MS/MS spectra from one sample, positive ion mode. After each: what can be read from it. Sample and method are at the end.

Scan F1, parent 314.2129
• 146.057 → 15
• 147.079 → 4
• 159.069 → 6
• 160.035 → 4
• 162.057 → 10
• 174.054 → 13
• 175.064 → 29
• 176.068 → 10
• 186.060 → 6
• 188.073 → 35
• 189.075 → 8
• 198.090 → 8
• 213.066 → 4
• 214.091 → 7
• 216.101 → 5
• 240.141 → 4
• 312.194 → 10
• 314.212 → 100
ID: Likely metal adduct ion. (p = 0.77). Retention time: 7.6 min.

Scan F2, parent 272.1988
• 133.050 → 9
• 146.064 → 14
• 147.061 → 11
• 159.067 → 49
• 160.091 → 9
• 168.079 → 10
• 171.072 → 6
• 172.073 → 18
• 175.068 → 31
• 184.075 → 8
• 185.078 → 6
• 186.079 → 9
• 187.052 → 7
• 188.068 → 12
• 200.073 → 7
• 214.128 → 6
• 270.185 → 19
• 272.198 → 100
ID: Probably not a sample metabolite as such: magnesium adduct ion, MgC13H27N3Na+. A better scan would help confirm this. (p = 0.67). Retention time: 7.6 min.

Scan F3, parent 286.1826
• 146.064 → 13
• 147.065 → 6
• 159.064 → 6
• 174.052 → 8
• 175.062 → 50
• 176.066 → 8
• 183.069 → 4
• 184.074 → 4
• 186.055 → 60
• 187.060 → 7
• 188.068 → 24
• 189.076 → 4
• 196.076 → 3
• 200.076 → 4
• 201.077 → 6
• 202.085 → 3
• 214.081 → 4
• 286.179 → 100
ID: Probably not a sample metabolite as such: calcium adduct ion, CaC15H29NNa+. (p = 0.79). Retention time: 7.6 min.

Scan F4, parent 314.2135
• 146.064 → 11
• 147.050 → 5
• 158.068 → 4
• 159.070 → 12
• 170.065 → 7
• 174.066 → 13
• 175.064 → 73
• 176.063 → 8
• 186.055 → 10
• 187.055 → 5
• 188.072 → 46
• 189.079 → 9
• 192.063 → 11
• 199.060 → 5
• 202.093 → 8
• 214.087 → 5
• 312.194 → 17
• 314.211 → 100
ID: Likely metal adduct ion. (p = 0.77). Retention time: 7.6 min.

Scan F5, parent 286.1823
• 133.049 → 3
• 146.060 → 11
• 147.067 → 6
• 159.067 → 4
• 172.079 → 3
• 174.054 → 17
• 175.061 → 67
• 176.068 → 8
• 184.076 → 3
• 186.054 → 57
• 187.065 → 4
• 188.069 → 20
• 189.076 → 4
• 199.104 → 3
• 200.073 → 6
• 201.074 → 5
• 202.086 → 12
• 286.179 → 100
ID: Probably not a sample metabolite as such: calcium adduct ion, CaC15H29NNa+. (p = 0.79). Retention time: 7.6 min.

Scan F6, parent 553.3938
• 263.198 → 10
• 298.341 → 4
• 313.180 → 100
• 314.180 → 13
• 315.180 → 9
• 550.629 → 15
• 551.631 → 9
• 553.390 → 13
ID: Ion formula probably C30H58NaO5S+. A better scan would help confirm this. (p = 0.69). Retention time: 7.6 min.
Structure candidates for C30H58O5S [M+Na]+, most likely first: Didodecyl 3,3'-sulphinylbispropionate, CCCCCCCCCCCCOC(=O)CC[S+]([O-])CCC(=O)OCCCCCCCCCCCC: 0.24; not listed: 0.76

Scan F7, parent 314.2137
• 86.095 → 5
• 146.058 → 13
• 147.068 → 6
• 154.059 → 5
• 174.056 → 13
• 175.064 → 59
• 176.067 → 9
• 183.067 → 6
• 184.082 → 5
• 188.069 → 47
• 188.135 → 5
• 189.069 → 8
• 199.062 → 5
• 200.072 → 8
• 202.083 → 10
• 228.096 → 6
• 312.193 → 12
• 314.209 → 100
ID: Likely metal adduct ion. (p = 0.77). Retention time: 7.6 min.

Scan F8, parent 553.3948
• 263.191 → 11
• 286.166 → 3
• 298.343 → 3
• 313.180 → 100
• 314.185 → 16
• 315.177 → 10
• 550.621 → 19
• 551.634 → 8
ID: Ion formula probably C30H58NaO5S+. (p = 0.71). Retention time: 7.7 min.
Structure candidates for C30H58O5S [M+Na]+, most likely first: Didodecyl 3,3'-sulphinylbispropionate, CCCCCCCCCCCCOC(=O)CC[S+]([O-])CCC(=O)OCCCCCCCCCCCC: 0.37; not listed: 0.63

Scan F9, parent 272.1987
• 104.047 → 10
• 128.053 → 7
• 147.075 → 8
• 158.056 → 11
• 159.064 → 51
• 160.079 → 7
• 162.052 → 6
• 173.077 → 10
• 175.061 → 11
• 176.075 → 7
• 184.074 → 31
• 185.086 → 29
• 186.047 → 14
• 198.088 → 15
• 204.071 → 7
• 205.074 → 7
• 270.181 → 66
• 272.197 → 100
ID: Probably not a sample metabolite as such: magnesium adduct ion, MgC13H27N3Na+. A better scan would help confirm this. (p = 0.54). Retention time: 7.7 min.

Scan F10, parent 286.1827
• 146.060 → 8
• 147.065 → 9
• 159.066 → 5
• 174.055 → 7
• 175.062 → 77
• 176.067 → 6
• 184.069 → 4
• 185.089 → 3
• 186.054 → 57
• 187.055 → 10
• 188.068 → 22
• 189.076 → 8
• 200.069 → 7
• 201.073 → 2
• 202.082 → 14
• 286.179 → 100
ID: Probably not a sample metabolite as such: calcium adduct ion, CaC15H29NNa+. (p = 0.79). Retention time: 7.7 min.

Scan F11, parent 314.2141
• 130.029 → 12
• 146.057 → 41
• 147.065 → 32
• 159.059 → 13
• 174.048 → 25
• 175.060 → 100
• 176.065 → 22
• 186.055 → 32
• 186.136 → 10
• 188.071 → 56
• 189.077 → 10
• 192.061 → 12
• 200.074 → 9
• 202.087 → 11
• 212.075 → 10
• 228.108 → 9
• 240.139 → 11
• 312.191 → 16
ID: Likely metal adduct ion. (p = 0.77). Retention time: 7.7 min.

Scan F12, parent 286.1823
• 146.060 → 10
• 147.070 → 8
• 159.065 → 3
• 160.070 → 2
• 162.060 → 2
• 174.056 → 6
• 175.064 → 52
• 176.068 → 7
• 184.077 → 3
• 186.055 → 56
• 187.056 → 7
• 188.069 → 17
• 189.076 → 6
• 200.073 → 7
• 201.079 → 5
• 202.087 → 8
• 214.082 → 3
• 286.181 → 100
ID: Probably not a sample metabolite as such: calcium adduct ion, CaC15H29NNa+. (p = 0.79). Retention time: 7.8 min.

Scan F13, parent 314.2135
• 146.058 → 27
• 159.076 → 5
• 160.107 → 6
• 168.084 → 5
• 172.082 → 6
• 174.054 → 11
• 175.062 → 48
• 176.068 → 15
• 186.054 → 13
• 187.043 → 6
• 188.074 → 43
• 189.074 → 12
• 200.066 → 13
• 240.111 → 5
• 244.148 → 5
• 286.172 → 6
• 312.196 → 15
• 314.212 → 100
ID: Likely metal adduct ion. (p = 0.77). Retention time: 7.8 min.

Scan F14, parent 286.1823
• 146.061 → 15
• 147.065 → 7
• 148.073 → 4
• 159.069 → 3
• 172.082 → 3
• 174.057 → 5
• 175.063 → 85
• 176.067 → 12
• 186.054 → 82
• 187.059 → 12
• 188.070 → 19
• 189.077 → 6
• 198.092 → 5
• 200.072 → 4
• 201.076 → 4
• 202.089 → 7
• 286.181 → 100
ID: Probably not a sample metabolite as such: calcium adduct ion, CaC15H29NNa+. (p = 0.79). Retention time: 7.8 min.

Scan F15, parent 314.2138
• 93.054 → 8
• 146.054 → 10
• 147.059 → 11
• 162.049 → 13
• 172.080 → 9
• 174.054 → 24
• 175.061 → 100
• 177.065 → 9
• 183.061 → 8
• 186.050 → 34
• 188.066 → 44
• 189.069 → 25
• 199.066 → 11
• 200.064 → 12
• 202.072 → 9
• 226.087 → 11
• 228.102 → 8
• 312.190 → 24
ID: Ion formula probably C20H28NO2+. A better scan would help confirm this. Retention time: 7.9 min.

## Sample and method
Organism or sample type: Pseudomonas aeruginosa
Mass spectrometer: microTOF LC
Run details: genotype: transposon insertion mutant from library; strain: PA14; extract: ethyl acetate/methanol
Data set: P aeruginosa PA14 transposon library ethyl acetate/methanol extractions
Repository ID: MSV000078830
